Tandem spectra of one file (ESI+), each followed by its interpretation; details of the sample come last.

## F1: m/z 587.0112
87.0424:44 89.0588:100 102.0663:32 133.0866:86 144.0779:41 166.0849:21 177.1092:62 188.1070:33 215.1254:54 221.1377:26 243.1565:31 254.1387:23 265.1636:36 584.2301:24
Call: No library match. No formula scored well. Low-mass fragments fit 133.0866 C6H13O3+, 89.0588 C4H9O2+. Retention time: 3.9 min.

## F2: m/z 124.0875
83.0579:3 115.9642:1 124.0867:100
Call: Composition C6H10N3+; not identified further. May be an in-source fragment. Retention time: 10.0 min.

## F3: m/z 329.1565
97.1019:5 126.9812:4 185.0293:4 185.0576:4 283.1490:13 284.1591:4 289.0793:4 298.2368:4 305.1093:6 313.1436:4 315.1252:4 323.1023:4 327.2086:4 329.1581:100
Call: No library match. No formula scored well. Low-mass fragments fit 97.1019 C7H13+. Retention time: 4.2 min.

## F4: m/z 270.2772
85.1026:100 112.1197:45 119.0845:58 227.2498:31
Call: Best ion formula, uncertain: C17H36NO+. A better scan would help confirm this. Retention time: 9.3 min.

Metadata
Organism: Homo sapiens
Mass spectrometer: maXis impact HD
Extract: 90% ethanol-water
Material: stool (fecal swab)
Method: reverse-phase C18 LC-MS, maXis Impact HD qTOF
Title: American Gut Phase 1 - Metabolomics
Repository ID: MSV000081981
